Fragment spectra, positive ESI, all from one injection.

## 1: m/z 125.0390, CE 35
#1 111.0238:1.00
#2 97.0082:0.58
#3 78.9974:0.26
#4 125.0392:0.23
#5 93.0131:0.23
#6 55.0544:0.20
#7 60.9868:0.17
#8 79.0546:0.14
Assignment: Probably not a sample metabolite as such: aluminium adduct ion, AlC2H10O4+. Retention time: 4.9 min.

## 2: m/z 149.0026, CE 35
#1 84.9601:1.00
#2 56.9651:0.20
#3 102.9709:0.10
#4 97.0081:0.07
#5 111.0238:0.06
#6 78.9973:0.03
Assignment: Probably not a sample metabolite as such: calcium adduct ion, CaC5H5N2O+. Retention time: 4.9 min.

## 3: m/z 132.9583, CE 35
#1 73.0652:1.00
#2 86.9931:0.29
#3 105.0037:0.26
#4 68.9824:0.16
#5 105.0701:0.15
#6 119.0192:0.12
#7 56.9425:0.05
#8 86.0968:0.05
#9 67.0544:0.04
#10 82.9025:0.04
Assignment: No formula scored well. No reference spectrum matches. The spectrum may be mixed. Retention time: 4.9 min.

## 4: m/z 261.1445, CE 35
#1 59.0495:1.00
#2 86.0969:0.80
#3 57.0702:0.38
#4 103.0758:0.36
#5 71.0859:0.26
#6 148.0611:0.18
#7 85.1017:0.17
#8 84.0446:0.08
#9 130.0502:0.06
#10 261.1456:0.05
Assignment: C11H21N2O5+; most likely C11H20N2O5 as [M+H]+. No structure assigned. The spectrum may be mixed. Retention time: 4.9 min.
Assigned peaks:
57.0702 C4H9+
59.0495 C3H7O+
71.0859 C5H11+
84.0446 C4H6NO+
85.1017 C6H13+
86.0969 C5H12N+
103.0758 C5H11O2+
130.0502 C5H8NO3+
148.0611 C5H10NO4+
261.1456 C11H21N2O5+ precursor
Ranked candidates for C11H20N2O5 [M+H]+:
Isoleucylglutamate, CCC(C)C(N)C(=O)NC(CCC(=O)O)C(=O)O 15%
Leu-Glu, CC(C)CC(N)C(=O)NC(CCC(=O)O)C(=O)O 14%
something else 71%

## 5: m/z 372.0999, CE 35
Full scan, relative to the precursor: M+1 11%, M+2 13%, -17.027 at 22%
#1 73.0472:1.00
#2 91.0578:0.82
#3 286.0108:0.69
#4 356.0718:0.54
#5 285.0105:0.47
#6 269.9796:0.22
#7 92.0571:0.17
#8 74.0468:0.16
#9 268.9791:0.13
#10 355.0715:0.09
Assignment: No formula scored well. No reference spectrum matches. Retention time: 4.9 min.

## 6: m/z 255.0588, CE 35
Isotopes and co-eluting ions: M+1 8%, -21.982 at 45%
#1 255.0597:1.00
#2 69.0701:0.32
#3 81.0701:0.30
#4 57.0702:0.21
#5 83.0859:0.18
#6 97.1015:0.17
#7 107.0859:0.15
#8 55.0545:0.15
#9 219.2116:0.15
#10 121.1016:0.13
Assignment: [M+Na]+ of C8H12N2O6; best candidate, uncertain: CC(NC(=O)C(=O)NC(C)C(=O)O)C(=O)O. Another ion of the same compound would help confirm this. Retention time: 4.9 min.
Assigned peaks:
55.0545 C4H7+
57.0702 C4H9+
69.0701 C5H9+
81.0701 C6H9+
83.0859 C6H11+
255.0597 C8H12N2NaO6+ precursor

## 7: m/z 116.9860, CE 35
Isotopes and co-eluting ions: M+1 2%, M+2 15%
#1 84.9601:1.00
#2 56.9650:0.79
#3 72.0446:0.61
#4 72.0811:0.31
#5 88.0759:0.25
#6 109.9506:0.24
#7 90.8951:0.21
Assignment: Reads as inorganic or metal-containing ion. A better scan would help confirm this. Retention time: 4.9 min.

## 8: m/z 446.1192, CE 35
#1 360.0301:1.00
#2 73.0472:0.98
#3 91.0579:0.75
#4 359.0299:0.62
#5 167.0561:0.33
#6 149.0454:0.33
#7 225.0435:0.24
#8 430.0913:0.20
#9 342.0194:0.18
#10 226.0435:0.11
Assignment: Reads as siloxane background ion. Retention time: 4.9 min.

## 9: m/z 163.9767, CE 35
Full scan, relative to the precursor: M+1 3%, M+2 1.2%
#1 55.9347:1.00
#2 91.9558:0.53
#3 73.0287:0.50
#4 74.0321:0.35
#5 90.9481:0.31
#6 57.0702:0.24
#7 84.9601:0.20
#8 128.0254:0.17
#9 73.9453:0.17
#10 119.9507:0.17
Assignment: Probably not a sample metabolite as such: iron adduct ion, FeC3H8O4+. Retention time: 4.9 min.

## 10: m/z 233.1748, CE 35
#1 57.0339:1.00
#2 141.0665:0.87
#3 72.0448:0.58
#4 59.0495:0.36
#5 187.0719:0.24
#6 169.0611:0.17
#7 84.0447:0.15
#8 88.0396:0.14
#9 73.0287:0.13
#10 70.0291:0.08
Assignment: Ion formula C12H25O4+; adduct and structure open. Some main peaks are unassigned, so the spectrum may be mixed. The spectrum may be mixed. Retention time: 4.9 min.

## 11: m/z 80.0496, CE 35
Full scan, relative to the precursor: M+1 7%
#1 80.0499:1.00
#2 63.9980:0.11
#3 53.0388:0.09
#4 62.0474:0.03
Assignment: Best ion formula, uncertain: C5H6N+. Retention time: 4.9 min.

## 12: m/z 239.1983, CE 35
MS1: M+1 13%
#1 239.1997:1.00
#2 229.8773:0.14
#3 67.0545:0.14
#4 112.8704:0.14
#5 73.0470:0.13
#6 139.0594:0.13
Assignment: Reads as siloxane background ion. A better scan would help confirm this. Retention time: 5.0 min.

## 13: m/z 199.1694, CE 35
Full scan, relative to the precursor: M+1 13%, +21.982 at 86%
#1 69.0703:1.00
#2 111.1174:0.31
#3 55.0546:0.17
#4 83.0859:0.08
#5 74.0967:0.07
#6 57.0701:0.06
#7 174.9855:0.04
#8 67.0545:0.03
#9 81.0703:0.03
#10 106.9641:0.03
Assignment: C12H23O2+; most likely C12H22O2 as [M+H]+. No structure assigned. Retention time: 5.0 min.
Assigned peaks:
55.0546 C4H7+
57.0701 C4H9+
69.0703 C5H9+
83.0859 C6H11+
111.1174 C8H15+ (C4H8O2 lost)

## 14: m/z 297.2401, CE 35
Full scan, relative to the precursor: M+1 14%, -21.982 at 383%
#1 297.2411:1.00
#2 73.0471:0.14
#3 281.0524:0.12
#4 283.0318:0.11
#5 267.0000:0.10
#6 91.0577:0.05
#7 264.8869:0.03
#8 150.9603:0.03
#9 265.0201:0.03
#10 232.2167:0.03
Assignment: Ion formula C16H34NaO3+; adduct and structure open. Another ion of the same compound would help confirm this. Retention time: 5.0 min.

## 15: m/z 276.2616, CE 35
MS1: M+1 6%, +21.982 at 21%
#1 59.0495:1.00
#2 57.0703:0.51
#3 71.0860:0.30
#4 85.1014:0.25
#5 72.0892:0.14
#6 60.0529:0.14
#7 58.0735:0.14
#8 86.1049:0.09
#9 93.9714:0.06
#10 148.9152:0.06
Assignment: C16H35O3+; most likely C16H34O3 as [M+H]+. No structure assigned. What was isolated is the M+1 isotope of that ion. Retention time: 5.0 min.

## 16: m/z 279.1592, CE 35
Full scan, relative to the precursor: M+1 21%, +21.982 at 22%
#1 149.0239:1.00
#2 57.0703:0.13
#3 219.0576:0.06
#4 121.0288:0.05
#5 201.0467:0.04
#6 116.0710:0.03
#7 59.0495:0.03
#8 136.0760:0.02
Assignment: [M+H]+ of C16H22O4; probably Dibutyl phthalate, CCCCOC(=O)c1ccccc1C(=O)OCCCC or a near isomer. Retention time: 5.0 min.
Assigned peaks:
57.0703 C4H9+
121.0288 C7H5O2+
149.0239 C8H5O3+
Ranked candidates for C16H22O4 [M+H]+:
Dibutyl phthalate, CCCCOC(=O)c1ccccc1C(=O)OCCCC 82%
Diisobutyl phthalate, CC(C)COC(=O)c1ccccc1C(=O)OCC(C)C 6%
something else 12%

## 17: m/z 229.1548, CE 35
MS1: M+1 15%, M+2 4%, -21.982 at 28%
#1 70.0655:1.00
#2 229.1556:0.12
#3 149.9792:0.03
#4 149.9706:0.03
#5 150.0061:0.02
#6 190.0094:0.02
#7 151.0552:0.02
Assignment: Best ion formula, uncertain: C11H21N2O3+. Retention time: 5.0 min.
Assigned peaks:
70.0655 C4H8N+
229.1556 C11H21N2O3+ precursor
Ranked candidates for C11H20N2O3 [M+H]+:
Pro-ile, CCC(C)C(NC(=O)C1CCCN1)C(=O)O 17%
something else 83%

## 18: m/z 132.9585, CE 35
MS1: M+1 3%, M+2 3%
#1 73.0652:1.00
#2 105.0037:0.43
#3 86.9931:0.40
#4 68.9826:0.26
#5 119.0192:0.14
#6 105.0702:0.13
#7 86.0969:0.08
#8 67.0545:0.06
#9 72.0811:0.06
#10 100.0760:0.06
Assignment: No formula scored well. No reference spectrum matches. Retention time: 5.0 min.

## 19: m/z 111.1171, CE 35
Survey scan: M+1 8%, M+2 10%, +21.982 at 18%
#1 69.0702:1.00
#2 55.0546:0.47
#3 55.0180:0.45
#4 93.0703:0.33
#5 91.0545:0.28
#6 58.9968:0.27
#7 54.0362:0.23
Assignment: Ion formula C8H15+; adduct and structure open. Retention time: 5.0 min.

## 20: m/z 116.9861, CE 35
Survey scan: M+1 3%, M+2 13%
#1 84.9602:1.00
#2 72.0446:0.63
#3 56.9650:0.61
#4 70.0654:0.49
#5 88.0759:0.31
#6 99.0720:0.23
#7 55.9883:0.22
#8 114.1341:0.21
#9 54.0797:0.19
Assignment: Reads as inorganic or metal-containing ion. A better scan would help confirm this. Retention time: 5.0 min.

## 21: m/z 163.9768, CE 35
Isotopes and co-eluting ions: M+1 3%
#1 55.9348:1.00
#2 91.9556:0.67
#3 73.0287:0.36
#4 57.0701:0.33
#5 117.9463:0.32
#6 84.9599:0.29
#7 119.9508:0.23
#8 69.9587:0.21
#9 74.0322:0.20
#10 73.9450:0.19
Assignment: Reads as inorganic or metal-containing ion. Retention time: 5.0 min.

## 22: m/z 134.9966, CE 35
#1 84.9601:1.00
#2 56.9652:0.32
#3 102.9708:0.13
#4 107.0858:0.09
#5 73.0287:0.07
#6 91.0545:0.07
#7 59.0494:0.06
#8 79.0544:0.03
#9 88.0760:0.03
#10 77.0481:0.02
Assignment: Reads as inorganic or metal-containing ion. The spectrum may be mixed. Retention time: 5.0 min.

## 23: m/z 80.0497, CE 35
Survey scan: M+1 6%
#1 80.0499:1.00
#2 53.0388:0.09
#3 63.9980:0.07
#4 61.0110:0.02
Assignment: Best ion formula, uncertain: C5H6N+. Retention time: 5.0 min.

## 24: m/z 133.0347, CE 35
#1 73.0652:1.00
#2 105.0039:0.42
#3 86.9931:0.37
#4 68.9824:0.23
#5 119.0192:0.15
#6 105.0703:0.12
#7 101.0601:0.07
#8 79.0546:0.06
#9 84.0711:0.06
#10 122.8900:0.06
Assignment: Probably not a sample metabolite as such: magnesium adduct ion, MgC3H9O4+. A better scan would help confirm this. The spectrum may be mixed. Retention time: 5.0 min.

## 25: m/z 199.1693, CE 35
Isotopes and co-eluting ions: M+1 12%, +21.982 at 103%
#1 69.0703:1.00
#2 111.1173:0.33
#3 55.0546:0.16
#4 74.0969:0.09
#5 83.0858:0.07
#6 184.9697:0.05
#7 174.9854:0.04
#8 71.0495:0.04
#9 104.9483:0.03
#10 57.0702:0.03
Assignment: C12H23O2+; most likely C12H22O2 as [M+H]+. No structure assigned. Retention time: 5.0 min.
Assigned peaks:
55.0546 C4H7+
69.0703 C5H9+
83.0858 C6H11+
111.1173 C8H15+ (C4H8O2 lost)

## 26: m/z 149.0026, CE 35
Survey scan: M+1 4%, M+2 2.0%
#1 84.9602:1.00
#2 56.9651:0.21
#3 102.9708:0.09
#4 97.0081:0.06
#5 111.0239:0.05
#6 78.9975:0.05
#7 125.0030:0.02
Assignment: Probably not a sample metabolite as such: calcium adduct ion, CaC5H5N2O+. Retention time: 5.0 min.

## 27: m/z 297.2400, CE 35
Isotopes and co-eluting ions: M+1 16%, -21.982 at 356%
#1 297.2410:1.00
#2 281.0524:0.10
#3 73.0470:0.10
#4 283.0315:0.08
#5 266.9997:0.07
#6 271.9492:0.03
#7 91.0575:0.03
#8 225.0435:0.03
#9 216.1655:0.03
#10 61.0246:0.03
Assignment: Ion formula C16H34NaO3+; adduct and structure open. Another ion of the same compound would help confirm this. Retention time: 5.0 min.

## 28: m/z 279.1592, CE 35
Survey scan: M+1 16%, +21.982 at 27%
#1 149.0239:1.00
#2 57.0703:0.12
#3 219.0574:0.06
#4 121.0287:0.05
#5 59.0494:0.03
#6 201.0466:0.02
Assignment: [M+H]+ of C16H22O4; probably Dibutyl phthalate, CCCCOC(=O)c1ccccc1C(=O)OCCCC or a near isomer. Likely class: Benzene and substituted derivatives. Retention time: 5.0 min.
Assigned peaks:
57.0703 C4H9+
121.0287 C7H5O2+
149.0239 C8H5O3+
Ranked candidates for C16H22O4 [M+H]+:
Dibutyl phthalate, CCCCOC(=O)c1ccccc1C(=O)OCCCC 82%
Diisobutyl phthalate, CC(C)COC(=O)c1ccccc1C(=O)OCC(C)C 6%
something else 12%

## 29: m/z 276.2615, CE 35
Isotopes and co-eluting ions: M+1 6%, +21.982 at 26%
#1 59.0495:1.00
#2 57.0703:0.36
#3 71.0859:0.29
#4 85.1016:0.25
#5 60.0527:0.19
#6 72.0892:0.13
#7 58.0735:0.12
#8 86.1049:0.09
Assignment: C16H35O3+; most likely C16H34O3 as [M+H]+. No structure assigned. What was isolated is the M+1 isotope of that ion. Retention time: 5.1 min.

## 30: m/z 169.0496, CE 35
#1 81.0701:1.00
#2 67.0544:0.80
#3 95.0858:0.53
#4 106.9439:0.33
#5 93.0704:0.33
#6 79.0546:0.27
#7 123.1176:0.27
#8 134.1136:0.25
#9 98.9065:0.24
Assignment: Best ion formula, uncertain: C8H9O4+. The spectrum may be mixed. Retention time: 5.1 min.
Assigned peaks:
67.0544 C5H7+
79.0546 C6H7+ (C2H2O4 lost)
81.0701 C6H9+ (C2O4 lost)
Ranked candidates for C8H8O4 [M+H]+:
4a,5,8,8a-tetrahydro-1,4-benzodioxine-2,3-dione, O=C1OC2CC=CCC2OC1=O 8%
2-hex-5-en-2-ynoxy-2-oxoacetic acid, C=CCC#CCOC(=O)C(=O)O 7%
5,10-dioxatricyclo[5.3.0.04,8]decane-6,9-dione, O=C1OC2CCC3OC(=O)C2C13 5%
something else 80%

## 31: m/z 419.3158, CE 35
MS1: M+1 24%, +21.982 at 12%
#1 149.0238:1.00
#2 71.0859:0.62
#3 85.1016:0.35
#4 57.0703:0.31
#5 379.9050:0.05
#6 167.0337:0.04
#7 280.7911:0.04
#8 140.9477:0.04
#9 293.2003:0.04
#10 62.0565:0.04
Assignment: Tentative formulas, best first: C26H43O4+ (score 0.88, explains 62%). If right, neutral C26H42O4, [M+H]+. Under C26H43O4+: peaks explained: 167.0337 C8H7O4+, 149.0238 C8H5O3+, 85.1016 C6H13+, 71.0859 C5H11+, 57.0703 C4H9+. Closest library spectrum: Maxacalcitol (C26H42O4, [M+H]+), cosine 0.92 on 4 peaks; too weak to name it. Retention time: 5.1 min.

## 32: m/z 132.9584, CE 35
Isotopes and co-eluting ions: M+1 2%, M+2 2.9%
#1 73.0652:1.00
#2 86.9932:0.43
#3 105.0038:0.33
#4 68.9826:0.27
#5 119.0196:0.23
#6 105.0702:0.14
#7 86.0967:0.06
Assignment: No formula scored well. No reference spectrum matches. Retention time: 5.1 min.

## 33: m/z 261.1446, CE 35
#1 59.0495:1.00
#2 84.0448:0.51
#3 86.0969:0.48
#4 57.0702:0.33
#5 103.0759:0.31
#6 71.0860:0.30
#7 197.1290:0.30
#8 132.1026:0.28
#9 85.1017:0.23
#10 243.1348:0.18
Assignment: C11H21N2O5+; most likely C11H20N2O5 as [M+H]+. No structure assigned. The spectrum may be mixed. Retention time: 5.1 min.
Assigned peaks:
57.0702 C4H9+
59.0495 C3H7O+
71.0860 C5H11+
84.0448 C4H6NO+
85.1017 C6H13+
86.0969 C5H12N+
103.0759 C5H11O2+
132.1026 C6H14NO2+
197.1290 C10H17N2O2+ (CH2O2 + H2O lost)
243.1348 C11H19N2O4+ (H2O lost)
Ranked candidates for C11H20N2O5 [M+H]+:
Isoleucylglutamate, CCC(C)C(N)C(=O)NC(CCC(=O)O)C(=O)O 15%
Leu-Glu, CC(C)CC(N)C(=O)NC(CCC(=O)O)C(=O)O 14%
something else 71%

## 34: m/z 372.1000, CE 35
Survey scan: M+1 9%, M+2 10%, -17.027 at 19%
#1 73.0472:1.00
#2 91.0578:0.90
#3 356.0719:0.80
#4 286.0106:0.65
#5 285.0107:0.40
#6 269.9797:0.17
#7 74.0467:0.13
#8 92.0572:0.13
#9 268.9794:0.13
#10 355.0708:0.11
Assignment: No formula scored well. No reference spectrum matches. Retention time: 5.1 min.

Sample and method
Species: Vibrio cholerae
MS platform: Thermo Fusion Orbitrap
Method: rp pos
Strain: N16961 background
Material: bacterial cells
Sample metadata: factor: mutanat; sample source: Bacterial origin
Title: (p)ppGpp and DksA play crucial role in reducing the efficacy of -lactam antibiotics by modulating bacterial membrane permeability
